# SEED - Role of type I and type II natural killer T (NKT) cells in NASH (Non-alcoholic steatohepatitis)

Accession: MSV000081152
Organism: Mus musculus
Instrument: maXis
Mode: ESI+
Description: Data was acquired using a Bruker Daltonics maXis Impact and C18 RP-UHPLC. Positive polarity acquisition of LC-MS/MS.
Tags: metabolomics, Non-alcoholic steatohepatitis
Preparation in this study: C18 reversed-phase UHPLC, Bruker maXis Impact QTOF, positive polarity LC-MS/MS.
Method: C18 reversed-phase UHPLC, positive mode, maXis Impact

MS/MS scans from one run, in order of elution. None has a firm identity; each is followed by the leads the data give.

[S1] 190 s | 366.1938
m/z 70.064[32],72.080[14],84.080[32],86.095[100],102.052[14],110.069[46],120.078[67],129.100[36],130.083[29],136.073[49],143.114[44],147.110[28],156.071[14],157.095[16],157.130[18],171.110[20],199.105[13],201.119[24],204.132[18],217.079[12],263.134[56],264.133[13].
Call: Best ion formula, uncertain: C19H28NO6+. The call may need more than this one scan.
Candidates for C19H27NO6 [M+H]+, with the chance of each: 0.20 Harzianic acid, CCCC=CC=CC(O)=C1C(=O)C(CC(O)(C(=O)O)C(C)C)N(C)C1=O | 0.80 other
Peak formulas, by exact mass: m/z 70.064 C4H8N+ | m/z 72.080 C4H10N+ | m/z 84.080 C5H10N+ | m/z 86.095 C5H12N+

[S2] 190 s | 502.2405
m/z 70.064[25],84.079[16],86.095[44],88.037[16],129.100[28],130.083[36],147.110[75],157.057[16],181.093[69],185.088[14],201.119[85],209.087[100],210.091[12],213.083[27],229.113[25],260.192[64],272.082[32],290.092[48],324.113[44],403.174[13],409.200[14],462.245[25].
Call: Fragments with one fitting formula: 86.095 C5H12N+, 70.064 C4H8N+. Possible markers: 86.095 (leucine or isoleucine immonium), 70.064 (proline immonium).

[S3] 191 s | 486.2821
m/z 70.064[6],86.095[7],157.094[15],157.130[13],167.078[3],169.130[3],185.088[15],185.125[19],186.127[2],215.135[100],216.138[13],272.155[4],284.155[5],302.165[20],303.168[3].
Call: Fragments with one fitting formula: 86.095 C5H12N+, 70.064 C4H8N+.

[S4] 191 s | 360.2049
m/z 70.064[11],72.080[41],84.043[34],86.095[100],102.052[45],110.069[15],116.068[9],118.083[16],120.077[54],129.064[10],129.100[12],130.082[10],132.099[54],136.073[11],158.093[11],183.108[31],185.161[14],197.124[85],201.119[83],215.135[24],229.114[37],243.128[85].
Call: Fragments with one fitting formula: 86.095 C5H12N+, 72.080 C4H10N+, 70.064 C4H8N+. Possible markers: 86.095 (leucine or isoleucine immonium).

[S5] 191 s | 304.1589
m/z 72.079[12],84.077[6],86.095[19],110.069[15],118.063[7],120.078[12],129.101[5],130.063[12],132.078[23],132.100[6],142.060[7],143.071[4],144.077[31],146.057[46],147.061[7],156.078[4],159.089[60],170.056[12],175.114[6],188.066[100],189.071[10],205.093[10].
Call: Fragments with one fitting formula: 86.095 C5H12N+, 72.079 C4H10N+. Possible markers: 86.095 (leucine or isoleucine immonium). Candidate ion formulas, none certain: C14H26NO4S+ (79% of fragment height).

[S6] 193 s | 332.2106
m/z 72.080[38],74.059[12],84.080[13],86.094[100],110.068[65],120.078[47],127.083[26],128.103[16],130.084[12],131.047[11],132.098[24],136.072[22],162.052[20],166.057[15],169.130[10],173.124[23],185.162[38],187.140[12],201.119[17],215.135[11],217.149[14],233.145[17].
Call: Fragments with one fitting formula: 84.080 C5H10N+, 74.059 C3H8NO+, 72.080 C4H10N+.

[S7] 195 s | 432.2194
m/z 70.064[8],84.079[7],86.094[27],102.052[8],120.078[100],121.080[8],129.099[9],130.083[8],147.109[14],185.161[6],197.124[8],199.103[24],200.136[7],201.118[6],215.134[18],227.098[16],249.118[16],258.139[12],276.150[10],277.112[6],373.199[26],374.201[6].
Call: Fragments with one fitting formula: 84.079 C5H10N+, 70.064 C4H8N+.

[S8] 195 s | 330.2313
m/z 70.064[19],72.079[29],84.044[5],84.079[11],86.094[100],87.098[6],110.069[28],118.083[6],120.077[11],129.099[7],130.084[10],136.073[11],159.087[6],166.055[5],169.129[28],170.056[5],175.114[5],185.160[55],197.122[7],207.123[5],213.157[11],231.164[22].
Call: Fragments with one fitting formula: 72.079 C4H10N+, 70.064 C4H8N+. Possible markers: 70.064 (proline immonium).

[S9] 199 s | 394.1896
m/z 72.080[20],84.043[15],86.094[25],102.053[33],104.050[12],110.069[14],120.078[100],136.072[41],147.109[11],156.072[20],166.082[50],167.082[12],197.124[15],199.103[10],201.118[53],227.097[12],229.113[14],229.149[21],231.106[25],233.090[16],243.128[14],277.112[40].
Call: Fragments with one fitting formula: 104.050 C7H6N+, 72.080 C4H10N+.

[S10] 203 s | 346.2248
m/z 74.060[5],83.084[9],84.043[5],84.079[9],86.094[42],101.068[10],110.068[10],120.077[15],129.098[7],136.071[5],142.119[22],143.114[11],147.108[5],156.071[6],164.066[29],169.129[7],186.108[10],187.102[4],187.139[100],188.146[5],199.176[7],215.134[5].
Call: Fragments with one fitting formula: 84.079 C5H10N+, 83.084 C6H11+.

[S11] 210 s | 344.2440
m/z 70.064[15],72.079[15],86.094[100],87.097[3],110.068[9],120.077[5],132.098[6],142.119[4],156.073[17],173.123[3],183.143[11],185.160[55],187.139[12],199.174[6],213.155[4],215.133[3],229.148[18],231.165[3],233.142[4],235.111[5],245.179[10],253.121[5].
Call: Best ion formula, uncertain: C18H34NO5+. The call may need more than this one scan. Some main peaks are unassigned, so the spectrum may be mixed.

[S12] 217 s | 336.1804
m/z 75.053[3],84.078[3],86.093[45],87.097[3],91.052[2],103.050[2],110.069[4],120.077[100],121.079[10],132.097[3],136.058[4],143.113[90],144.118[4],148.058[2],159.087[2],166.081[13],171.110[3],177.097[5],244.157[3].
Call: Best ion formula, uncertain: C18H26NO5+. Some main peaks are unassigned, so the spectrum may be mixed.

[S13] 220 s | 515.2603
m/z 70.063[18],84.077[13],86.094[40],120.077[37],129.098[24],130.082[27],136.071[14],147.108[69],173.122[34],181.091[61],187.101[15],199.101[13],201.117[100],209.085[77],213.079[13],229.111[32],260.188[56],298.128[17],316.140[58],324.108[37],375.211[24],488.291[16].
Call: Ion C28H36N4NaO4+, likely [M+Na]+ of C28H36N4O4; structure open. This ion alone may not settle the call.
Peak formulas, by exact mass: m/z 70.063 C4H8N+ | m/z 136.071 C3H10N3O3+ | m/z 181.091 C4H13N4O4+ | m/z 316.140 C18H19N3NaO+ | m/z 324.108 C19H15N3NaO+

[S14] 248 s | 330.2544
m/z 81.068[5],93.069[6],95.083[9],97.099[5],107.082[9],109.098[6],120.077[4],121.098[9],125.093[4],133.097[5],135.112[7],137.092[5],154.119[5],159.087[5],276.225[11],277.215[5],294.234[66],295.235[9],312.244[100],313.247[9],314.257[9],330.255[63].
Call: Neutral losses: H2O to 312.244, 2 H2O to 294.234, 3 H2O to 276.225. Candidate ion formulas, none certain: C18H37NO2P+ (40% of fragment height).

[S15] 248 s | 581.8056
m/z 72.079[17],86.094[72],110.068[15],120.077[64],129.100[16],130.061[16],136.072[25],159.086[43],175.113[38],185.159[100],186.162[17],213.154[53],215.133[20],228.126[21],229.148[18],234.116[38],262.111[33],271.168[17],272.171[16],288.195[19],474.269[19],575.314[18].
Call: Fragments with one fitting formula: 72.079 C4H10N+.

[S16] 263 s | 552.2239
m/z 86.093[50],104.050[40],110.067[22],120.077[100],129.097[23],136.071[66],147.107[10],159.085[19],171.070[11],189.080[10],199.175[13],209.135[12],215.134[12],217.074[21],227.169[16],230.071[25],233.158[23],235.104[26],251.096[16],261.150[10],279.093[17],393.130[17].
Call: Fragments with one fitting formula: 104.050 C7H6N+.

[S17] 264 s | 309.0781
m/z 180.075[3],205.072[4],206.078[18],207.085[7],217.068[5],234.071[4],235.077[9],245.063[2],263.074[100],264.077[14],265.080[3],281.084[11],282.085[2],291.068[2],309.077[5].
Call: Neutral losses: CO to 281.084, CH2O2 to 263.074.

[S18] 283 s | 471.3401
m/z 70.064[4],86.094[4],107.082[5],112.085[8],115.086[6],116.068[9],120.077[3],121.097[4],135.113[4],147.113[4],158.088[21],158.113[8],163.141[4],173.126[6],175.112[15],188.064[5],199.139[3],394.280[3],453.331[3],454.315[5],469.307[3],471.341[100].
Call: Neutral losses: NH3 to 454.315, H2O to 453.331. Fragments with one fitting formula: 115.086 C5H11N2O+, 70.064 C4H8N+. Possible markers: 70.064 (proline immonium).

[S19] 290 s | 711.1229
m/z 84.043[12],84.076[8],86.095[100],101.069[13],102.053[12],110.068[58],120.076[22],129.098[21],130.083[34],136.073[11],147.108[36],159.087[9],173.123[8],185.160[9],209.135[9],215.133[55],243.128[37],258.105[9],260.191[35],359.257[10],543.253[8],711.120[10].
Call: Fragments with one fitting formula: 102.053 C4H8NO2+, 101.069 C4H9N2O+, 86.095 C5H12N+. Possible markers: 86.095 (leucine or isoleucine immonium).

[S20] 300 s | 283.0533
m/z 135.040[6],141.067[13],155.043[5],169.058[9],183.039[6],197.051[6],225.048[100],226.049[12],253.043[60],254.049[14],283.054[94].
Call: Neutral losses: CH2O to 253.043. Candidate ion formulas, none certain: C9H12N2NaO7+ (92% of fragment height).

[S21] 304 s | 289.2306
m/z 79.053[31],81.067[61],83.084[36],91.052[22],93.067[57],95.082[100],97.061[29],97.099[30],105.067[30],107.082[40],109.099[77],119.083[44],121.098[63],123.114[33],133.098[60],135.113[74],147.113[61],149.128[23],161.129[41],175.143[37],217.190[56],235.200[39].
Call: Neutral losses: 3 H2O to 235.200.

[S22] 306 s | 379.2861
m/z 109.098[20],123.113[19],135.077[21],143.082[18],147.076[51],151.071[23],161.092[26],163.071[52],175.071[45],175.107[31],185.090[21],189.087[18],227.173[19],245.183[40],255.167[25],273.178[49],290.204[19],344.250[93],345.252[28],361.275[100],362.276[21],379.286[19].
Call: Neutral losses: H2O to 361.275, H2O + NH3 to 344.250.
